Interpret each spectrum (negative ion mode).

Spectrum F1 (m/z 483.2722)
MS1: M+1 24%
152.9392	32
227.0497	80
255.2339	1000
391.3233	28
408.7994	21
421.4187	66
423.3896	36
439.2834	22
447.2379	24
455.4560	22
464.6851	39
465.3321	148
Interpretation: A weak lead: LPG 16:0, C22H45O9P, [M-H]-. Elutes at 93.0 min. CE 35.
Peaks: 255.2339 C16H31O2-

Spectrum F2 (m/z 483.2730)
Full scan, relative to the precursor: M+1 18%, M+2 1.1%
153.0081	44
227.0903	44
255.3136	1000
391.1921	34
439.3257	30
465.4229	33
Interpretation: Best ion formula, uncertain: C22H44O9P-. This scan alone may not settle the call. Some main peaks are unassigned, so the spectrum may be mixed. Elutes at 91.8 min. CE 35.

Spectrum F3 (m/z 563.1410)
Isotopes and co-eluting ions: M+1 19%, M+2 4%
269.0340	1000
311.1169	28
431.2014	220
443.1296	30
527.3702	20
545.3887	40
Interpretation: Best ion formula, uncertain: C26H27O14-. This scan alone may not settle the call. Some main peaks are unassigned, so the spectrum may be mixed. Elutes at 91.1 min. CE 35.

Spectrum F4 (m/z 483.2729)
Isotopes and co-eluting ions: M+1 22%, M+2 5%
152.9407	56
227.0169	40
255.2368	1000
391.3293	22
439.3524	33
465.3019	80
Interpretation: Best ion formula, uncertain: C22H44O9P-. Some main peaks are unassigned, so the spectrum may be mixed. Elutes at 92.5 min. CE 35.

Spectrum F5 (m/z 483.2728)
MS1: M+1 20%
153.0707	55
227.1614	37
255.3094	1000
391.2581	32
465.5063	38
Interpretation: Best ion formula, uncertain: C22H44O9P-. This scan alone may not settle the call. Some main peaks are unassigned, so the spectrum may be mixed. Elutes at 91.3 min. CE 35.

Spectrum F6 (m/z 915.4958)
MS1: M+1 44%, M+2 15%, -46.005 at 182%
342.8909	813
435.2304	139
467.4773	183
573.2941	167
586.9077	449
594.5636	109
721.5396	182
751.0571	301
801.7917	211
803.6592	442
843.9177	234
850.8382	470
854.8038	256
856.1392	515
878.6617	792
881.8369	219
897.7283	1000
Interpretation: Best ion formula, uncertain: C46H75O18-. This ion alone may not settle the call. Some main peaks are unassigned, so the spectrum may be mixed. Elutes at 91.4 min. CE 35.

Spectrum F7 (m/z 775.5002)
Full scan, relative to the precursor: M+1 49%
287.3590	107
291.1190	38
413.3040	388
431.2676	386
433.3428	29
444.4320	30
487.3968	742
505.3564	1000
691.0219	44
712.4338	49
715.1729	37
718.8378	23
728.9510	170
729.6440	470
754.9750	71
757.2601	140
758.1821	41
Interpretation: Best ion formula, uncertain: C44H71O11-. This scan alone may not settle the call. Elutes at 92.8 min. CE 35.

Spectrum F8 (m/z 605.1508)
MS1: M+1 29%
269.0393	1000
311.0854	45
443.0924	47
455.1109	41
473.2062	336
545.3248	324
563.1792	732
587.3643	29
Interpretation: Best ion formula, uncertain: C28H29O15-. Some main peaks are unassigned, so the spectrum may be mixed. Elutes at 91.3 min. CE 35.

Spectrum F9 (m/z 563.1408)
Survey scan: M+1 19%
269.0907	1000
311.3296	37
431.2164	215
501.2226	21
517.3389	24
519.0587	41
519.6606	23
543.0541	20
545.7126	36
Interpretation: Composition C26H27O14-; not identified further. This scan alone may not settle the call. Some main peaks are unassigned, so the spectrum may be mixed. Elutes at 93.0 min. CE 35.

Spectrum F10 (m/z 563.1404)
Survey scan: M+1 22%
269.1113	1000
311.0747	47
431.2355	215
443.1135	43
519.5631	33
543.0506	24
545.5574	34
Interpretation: Composition C26H27O14-; not identified further. This scan alone may not settle the call. Some main peaks are unassigned, so the spectrum may be mixed. Elutes at 91.9 min. CE 35.

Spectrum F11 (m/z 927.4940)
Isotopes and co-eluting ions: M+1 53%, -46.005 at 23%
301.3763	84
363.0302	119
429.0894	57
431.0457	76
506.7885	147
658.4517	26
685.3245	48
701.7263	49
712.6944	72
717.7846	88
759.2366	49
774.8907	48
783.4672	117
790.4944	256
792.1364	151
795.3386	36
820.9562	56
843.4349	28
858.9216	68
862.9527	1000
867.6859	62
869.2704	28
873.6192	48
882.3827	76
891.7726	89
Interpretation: Best ion formula, uncertain: C47H75O18-. Some main peaks are unassigned, so the spectrum may be mixed. Elutes at 92.8 min. CE 35.

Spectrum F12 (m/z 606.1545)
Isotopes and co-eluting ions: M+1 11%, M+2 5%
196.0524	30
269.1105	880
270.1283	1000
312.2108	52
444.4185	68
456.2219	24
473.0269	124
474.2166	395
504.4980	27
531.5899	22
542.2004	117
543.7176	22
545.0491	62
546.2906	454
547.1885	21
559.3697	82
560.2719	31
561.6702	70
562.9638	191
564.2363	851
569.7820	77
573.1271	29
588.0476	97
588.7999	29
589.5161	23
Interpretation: Best ion formula, uncertain: C28H29O15-. The selected precursor is its M+1 isotope peak. Elutes at 93.2 min. CE 35.

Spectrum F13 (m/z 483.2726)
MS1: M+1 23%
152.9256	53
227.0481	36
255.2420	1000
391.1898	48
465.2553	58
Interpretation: Best ion formula, uncertain: C22H44O9P-. Some main peaks are unassigned, so the spectrum may be mixed. Elutes at 92.1 min. CE 35.

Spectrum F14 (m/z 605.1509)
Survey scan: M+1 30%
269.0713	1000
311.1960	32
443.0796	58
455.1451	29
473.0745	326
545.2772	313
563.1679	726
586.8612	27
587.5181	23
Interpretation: Best ion formula, uncertain: C28H29O15-. Some main peaks are unassigned, so the spectrum may be mixed. Elutes at 91.9 min. CE 35.

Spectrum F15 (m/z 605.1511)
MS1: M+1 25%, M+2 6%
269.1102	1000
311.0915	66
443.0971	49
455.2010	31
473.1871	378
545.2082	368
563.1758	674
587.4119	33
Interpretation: Best ion formula, uncertain: C28H29O15-. This scan alone may not settle the call. Some main peaks are unassigned, so the spectrum may be mixed. Elutes at 92.3 min. CE 35.

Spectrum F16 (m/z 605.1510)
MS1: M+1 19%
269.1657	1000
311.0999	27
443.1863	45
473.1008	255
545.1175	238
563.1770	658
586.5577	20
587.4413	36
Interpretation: Best ion formula, uncertain: C28H29O15-. This scan alone may not settle the call. Some main peaks are unassigned, so the spectrum may be mixed. Elutes at 93.1 min. CE 35.

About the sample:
Listed for the study as a whole: Petroselinum crispum, blank sample
Mass spectrometer: LTQ-FT (Thermo Fisher Scientific)
Run details: tissue: shoot; treatment: greenhouse grown; organism: Petroselinum crispum
Project: LC-MS analysis of parsley
